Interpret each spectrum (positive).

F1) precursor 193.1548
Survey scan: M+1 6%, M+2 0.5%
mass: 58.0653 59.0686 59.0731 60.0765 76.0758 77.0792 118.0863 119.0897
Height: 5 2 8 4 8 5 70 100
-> Tentative composition C8H21N2O3+. Another ion of the same compound would help confirm this. Much of the strong signal is not assigned to this ion. Eluted at 61 s. Collision energy 35.

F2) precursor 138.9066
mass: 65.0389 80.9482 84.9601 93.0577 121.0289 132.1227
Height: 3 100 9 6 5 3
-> Reads as inorganic or metal-containing ion. The spectrum may be mixed. Eluted at 59 s. Collision energy 35.

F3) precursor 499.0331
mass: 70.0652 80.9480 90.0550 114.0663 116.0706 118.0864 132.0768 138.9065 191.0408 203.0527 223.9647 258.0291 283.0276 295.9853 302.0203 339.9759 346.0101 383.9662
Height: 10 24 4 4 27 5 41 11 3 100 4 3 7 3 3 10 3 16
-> By mass alone: 118.0864 C5H12NO2+, 116.0706 C5H10NO2+, 70.0652 C4H8N+. Eluted at 60 s. Collision energy 35.

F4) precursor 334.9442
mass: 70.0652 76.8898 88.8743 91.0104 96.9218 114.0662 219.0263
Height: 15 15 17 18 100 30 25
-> By mass alone: 114.0662 C4H8N3O+, 70.0652 C4H8N+. Eluted at 60 s. Collision energy 35.

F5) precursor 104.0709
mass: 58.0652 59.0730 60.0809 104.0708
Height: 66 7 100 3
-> Likely formula C4H9NO2 ([M+H]+, ion C4H10NO2+). The spectrum may be mixed. Eluted at 61 s. Collision energy 35.
Peak formulas, by exact mass: 58.0652 C3H8N+ loss of CH2O2; 60.0809 C3H10N+ loss of CO2; 104.0708 precursor

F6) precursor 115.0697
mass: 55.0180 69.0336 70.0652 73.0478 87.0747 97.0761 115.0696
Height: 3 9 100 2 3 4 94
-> No confident match or formula. Eluted at 61 s. Collision energy 35.

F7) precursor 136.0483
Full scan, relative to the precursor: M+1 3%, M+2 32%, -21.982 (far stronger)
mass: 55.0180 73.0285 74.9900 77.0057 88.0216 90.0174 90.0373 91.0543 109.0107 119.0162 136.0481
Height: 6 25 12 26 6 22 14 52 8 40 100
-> Composition C4H7N3NaO+; not identified further. Another ion of the same compound would help confirm this. Eluted at 60 s. Collision energy 35.

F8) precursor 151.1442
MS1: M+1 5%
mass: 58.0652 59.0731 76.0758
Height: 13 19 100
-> Composition C6H19N2O2+; not identified further. Eluted at 60 s. Collision energy 35.
Peak formulas, by exact mass: 58.0652 C3H8N+ loss of C3H11NO2; 76.0758 C3H10NO+ loss of C3H9NO

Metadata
MS platform: Thermo Orbitrap ID-X tribrid
Run type: pooled QC
This injection: material: Blood (plasma); chromatography: Reversed phase; Thermo Accucore C18 (100 2.1mm, 2.6um)
Data set: Metabolomics of COVID patients
